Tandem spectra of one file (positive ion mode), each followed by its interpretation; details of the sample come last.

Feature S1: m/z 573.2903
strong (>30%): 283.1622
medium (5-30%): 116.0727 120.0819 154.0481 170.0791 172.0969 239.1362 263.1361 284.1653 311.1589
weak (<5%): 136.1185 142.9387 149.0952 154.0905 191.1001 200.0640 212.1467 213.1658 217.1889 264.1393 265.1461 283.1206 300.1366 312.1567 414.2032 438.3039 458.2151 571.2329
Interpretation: Ion formula probably C29H41N4O8+. This scan alone may not settle the call. (p = 0.77). Retention time: 5.1 min.
Peak formulas, by exact mass: 149.0952 C10H13O+ | 170.0791 C6H10N4O2+• | 172.0969 C8H14NO3+ | 311.1589 C15H23N2O5+

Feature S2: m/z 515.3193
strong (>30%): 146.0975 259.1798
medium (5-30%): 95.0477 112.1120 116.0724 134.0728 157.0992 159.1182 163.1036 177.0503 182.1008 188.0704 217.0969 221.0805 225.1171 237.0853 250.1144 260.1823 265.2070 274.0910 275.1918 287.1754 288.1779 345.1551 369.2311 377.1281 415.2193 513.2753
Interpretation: Ion formula probably C28H43N4O5+. This scan alone may not settle the call. (p = 0.86). Retention time: 5.1 min.
Candidates for C28H42N4O5 [M+H]+, with the chance of each: CC(C)CC1NCCN(C(Cc2ccccc2)C(=O)N2CCC(CC(N)=O)C2C(=O)OC(C)(C)C)C1=O: 0.13 | something else: 0.87
Peak formulas, by exact mass: 112.1120 C7H14N+ | 177.0503 C5H9N2O5+ | 188.0704 C11H10NO2+ | 217.0969 C12H13N2O2+ | 237.0853 C11H13N2O4+ | 259.1798 C16H23N2O+ | 287.1754 C17H23N2O2+ | 345.1551 C17H21N4O4+ | 369.2311 C26H29N2+

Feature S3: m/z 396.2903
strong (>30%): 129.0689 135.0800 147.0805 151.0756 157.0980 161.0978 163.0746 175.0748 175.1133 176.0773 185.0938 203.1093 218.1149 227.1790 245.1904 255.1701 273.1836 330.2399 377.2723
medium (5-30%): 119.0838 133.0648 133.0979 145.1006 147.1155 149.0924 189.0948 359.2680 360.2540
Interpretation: Fragments with one fitting formula: 145.1006 C11H13+, 129.0689 C10H9+. Retention time: 5.2 min.

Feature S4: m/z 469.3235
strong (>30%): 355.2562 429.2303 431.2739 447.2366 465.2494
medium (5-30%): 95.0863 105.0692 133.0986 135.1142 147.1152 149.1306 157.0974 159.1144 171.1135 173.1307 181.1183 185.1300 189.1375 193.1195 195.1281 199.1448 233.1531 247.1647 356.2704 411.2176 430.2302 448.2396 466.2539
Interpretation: Fragments with one fitting formula: 105.0692 C8H9+, 95.0863 C7H11+. Retention time: 5.2 min.

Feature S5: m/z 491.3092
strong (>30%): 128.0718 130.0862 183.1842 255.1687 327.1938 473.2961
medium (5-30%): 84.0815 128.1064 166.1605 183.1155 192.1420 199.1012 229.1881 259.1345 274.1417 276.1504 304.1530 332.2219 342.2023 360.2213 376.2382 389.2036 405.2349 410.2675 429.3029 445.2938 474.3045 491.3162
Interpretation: Ion formula probably C27H43N2O6+. This scan alone may not settle the call. (p = 0.79). Retention time: 5.2 min.
Candidates for C27H42N2O6 [M+H]+, with the chance of each: CC12CCC(=O)C=C1CCC1C2C(O)CC2(C)C1CCC2(O)C(=O)COC(=O)C(N)CCCCN: 0.15 | something else: 0.85
Peak formulas, by exact mass: 84.0815 C5H10N+ | 128.1064 C7H14NO+ | 130.0862 C6H12NO2+ | 183.1155 C14H15+ | 183.1842 C11H23N2+ | 255.1687 C13H23N2O3+ | 259.1345 C19H17N+• | 274.1417 C16H20NO3+ | 304.1530 C17H22NO4+ | 327.1938 C21H27O3+ | 332.2219 C20H30NO3+ | 342.2023 C18H30O6+• | 360.2213 C24H28N2O+• | 376.2382 C26H32O2+• | 410.2675 C26H36NO3+ loss of CH7NO3 | 491.3162 C27H43N2O6+ (precursor)

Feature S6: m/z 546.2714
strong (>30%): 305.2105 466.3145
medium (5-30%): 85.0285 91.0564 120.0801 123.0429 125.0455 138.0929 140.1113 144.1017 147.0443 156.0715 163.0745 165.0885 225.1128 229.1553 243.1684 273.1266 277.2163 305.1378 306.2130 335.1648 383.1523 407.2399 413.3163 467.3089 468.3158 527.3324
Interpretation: C26H44NO9S+; most likely C26H43NO9S as [M+H]+. No structure assigned. This scan alone may not settle the call. (p = 0.88). Retention time: 5.2 min.
Candidates for C26H43NO9S [M+H]+, with the chance of each: C[N+](C)(C)CC(CC(=O)[O-])OC(=O)CCCCCCCCCCCCc1cc(O)cc(OS(=O)(=O)O)c1 (in silico): 0.18 | something else: 0.82
Peak formulas, by exact mass: 85.0285 C4H5O2+ | 120.0801 C8H10N+ | 123.0429 C7H7O2+ | 144.1017 C7H14NO2+ | 147.0443 C9H7O2+ | 163.0745 C10H11O2+ | 225.1128 C12H17O4+ | 273.1266 C20H17O+ | 277.2163 C18H29O2+ | 305.1378 C17H21O5+ | 305.2105 C19H29O3+ | 383.1523 C19H27O6S+ | 407.2399 C23H35O6+ | 466.3145 C26H44NO6+ loss of SO3

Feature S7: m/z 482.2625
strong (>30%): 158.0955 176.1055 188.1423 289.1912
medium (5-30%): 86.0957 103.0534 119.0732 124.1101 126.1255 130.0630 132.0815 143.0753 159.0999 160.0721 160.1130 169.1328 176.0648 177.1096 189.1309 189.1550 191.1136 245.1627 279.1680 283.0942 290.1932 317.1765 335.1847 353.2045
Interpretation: Fragments with one fitting formula: 158.0955 C11H12N+, 132.0815 C9H10N+, 103.0534 C8H7+, 86.0957 C5H12N+. Commonly read as 86.0957 (leucine or isoleucine immonium), though other structures fit. Retention time: 5.3 min.

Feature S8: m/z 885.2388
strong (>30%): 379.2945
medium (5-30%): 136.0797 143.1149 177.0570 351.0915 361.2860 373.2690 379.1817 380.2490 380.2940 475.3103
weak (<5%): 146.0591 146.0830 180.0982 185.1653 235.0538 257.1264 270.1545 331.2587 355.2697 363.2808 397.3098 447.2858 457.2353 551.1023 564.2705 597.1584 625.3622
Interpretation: Ion formula probably C40H46NaO21+. This scan alone may not settle the call. Retention time: 5.3 min.

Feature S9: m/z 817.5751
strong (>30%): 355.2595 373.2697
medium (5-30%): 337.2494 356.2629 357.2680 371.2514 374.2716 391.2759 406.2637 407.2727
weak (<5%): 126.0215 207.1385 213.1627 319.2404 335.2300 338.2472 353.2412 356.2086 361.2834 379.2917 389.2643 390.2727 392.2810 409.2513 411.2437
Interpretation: The ion is C48H81O10+. This scan alone may not settle the call. Some main peaks are unassigned, so the spectrum may be mixed. Retention time: 5.4 min.

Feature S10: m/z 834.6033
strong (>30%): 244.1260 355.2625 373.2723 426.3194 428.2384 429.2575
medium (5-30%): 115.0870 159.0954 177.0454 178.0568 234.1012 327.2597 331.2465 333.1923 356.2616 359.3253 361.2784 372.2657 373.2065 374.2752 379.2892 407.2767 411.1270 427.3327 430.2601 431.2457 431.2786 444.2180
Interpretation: Ion formula probably C48H84NO10+. Another ion of the same compound would help confirm this. (p = 0.73). Retention time: 5.4 min.
Peak formulas, by exact mass: 331.2465 C18H35O5+ | 355.2625 C24H35O2+ | 373.2065 C15H33O10+ | 373.2723 C24H37O3+ | 407.2767 C24H39O5+ | 411.1270 C19H23O10+ | 426.3194 C24H44NO5+ | 427.3327 C32H43+ | 428.2384 C32H30N+ | 429.2575 C33H33+ | 431.2786 C26H39O5+ | 444.2180 C28H30NO4+

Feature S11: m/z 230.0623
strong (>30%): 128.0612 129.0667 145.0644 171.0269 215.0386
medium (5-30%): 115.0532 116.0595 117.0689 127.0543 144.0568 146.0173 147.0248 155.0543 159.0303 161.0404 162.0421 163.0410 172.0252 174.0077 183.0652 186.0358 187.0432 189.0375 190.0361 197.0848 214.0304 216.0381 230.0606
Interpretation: Tentatively 2,4-dimethylbenzo[e][1,3]benzothiazol-5-ol, Cc1nc2c(s1)c(C)c(O)c1ccccc12 (C13H11NOS, [M+H]+). (p = 0.50). Retention time: 5.4 min.
Candidates for C13H11NOS [M+H]+, with the chance of each: 2,4-dimethylbenzo[e][1,3]benzothiazol-5-ol, Cc1nc2c(s1)c(C)c(O)c1ccccc12: 0.50 | something else: 0.50
Peak formulas, by exact mass: 115.0532 C9H7+ | 117.0689 C9H9+ | 127.0543 C10H7+ | 128.0612 C10H8+• | 145.0644 C10H9O+ loss of C3H3NS | 171.0269 C11H7S+ loss of C2H5NO | 186.0358 C11H8NS+ loss of C2H4O | 189.0375 C11H9OS+ loss of C2H3N | 215.0386 C12H9NOS+• | 230.0606 C13H12NOS+ (precursor)

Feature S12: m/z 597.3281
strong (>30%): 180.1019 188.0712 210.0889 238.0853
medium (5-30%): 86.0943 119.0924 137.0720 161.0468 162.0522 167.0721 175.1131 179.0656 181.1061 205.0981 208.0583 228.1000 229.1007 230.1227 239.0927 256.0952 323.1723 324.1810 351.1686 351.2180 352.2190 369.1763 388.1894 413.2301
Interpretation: Unassigned. Retention time: 5.4 min.

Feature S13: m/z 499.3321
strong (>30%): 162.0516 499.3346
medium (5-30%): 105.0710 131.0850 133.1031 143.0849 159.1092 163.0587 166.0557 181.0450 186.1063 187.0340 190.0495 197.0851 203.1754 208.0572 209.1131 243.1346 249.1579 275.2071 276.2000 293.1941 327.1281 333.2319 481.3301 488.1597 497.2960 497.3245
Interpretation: Fragments with one fitting formula: 143.0849 C11H11+, 131.0850 C10H11+. Retention time: 5.5 min.

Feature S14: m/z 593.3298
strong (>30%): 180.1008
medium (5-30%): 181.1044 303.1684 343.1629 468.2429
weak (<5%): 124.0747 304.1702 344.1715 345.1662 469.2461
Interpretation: Tentatively Urobilinogen, CCC1=C(C)C(Cc2[nH]c(Cc3[nH]c(CC4NC(=O)C(C)=C4CC)c(C)c3CCC(=O)O)c(CCC(=O)O)c2C)NC1=O (C33H44N4O6, [M+H]+). (p = 0.69). Retention time: 5.5 min.
Candidates for C33H44N4O6 [M+H]+, with the chance of each: Urobilinogen, CCC1=C(C)C(Cc2[nH]c(Cc3[nH]c(CC4NC(=O)C(C)=C4CC)c(C)c3CCC(=O)O)c(CCC(=O)O)c2C)NC1=O: 0.69 | CCC1=C(C)C(Cc2[nH]c(Cc3[nH]c(CC4NC(=O)C(CC)=C4C)c(C)c3CCC(=O)O)c(CCC(=O)O)c2C)NC1=O: 0.06 | something else: 0.25
Peak formulas, by exact mass: 124.0747 C7H10NO+ | 180.1008 C10H14NO2+ | 303.1684 C17H23N2O3+

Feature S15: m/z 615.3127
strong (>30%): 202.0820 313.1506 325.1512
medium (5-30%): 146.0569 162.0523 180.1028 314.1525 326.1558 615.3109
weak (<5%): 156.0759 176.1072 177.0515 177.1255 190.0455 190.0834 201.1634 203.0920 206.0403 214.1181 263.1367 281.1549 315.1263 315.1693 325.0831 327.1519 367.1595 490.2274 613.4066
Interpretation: [M+Na]+ of C33H44N4O6, probably Urobilinogen, CCC1=C(C)C(Cc2[nH]c(Cc3[nH]c(CC4NC(=O)C(C)=C4CC)c(C)c3CCC(=O)O)c(CCC(=O)O)c2C)NC1=O. Likely class: Tetrapyrroles and derivatives. (p = 0.71). Retention time: 5.5 min.
Candidates for C33H44N4O6 [M+Na]+, with the chance of each: Urobilinogen, CCC1=C(C)C(Cc2[nH]c(Cc3[nH]c(CC4NC(=O)C(C)=C4CC)c(C)c3CCC(=O)O)c(CCC(=O)O)c2C)NC1=O: 0.71 | CCC1=C(C)C(Cc2[nH]c(Cc3[nH]c(CC4NC(=O)C(CC)=C4C)c(C)c3CCC(=O)O)c(CCC(=O)O)c2C)NC1=O: 0.08 | something else: 0.21
Peak formulas, by exact mass: 146.0569 C7H9NNaO+ | 162.0523 C7H9NNaO2+ | 202.0820 C7H12N3O4+ | 281.1549 C19H21O2+ | 490.2274 C26H33N3NaO5+ | 615.3109 C33H44N4NaO6+ (precursor)

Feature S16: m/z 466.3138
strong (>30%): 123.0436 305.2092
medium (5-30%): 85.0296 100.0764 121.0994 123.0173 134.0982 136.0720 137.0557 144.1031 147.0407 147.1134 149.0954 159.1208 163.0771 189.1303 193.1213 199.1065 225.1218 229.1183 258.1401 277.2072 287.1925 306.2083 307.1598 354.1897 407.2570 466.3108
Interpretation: Ion formula probably C26H44NO6+. This scan alone may not settle the call. (p = 0.87). Retention time: 5.6 min.
Peak formulas, by exact mass: 100.0764 C5H10NO+ | 123.0436 C7H7O2+ | 149.0954 C10H13O+ | 193.1213 C12H17O2+ | 305.2092 C19H29O3+ | 354.1897 C18H28NO6+ | 466.3108 C26H44NO6+ (precursor)

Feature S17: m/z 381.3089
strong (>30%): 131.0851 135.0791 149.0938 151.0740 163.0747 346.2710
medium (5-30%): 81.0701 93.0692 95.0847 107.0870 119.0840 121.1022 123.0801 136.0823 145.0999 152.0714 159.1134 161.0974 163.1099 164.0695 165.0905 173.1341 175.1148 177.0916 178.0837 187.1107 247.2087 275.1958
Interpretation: Neutral losses: H2O + NH3 to 346.2710. Fragments with one fitting formula: 152.0714 C8H10NO2+, 131.0851 C10H11+, 95.0847 C7H11+, 93.0692 C7H9+, 81.0701 C6H9+. Retention time: 5.6 min.

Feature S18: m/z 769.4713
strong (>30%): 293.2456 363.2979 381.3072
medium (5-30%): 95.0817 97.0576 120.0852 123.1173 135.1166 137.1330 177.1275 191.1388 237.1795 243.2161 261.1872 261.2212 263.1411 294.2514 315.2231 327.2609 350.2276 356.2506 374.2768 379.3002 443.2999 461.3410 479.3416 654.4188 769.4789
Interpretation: Fragments with one fitting formula: 137.1330 C10H17+, 135.1166 C10H15+, 123.1173 C9H15+. Retention time: 5.7 min.

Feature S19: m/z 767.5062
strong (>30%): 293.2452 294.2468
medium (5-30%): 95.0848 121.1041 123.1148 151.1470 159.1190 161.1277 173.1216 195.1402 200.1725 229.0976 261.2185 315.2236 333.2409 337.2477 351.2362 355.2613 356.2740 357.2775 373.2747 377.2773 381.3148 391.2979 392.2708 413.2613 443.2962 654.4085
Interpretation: Fragments with one fitting formula: 95.0848 C7H11+. Retention time: 5.7 min.

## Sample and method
Sample origin: Mus musculus
Instrument: maXis
Preparation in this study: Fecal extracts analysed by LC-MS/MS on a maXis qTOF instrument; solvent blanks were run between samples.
Time: before antibiotics
Material: feces
Treatment: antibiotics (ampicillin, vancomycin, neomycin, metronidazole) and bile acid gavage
Method: maXis qTOF, LC-MS/MS
Title: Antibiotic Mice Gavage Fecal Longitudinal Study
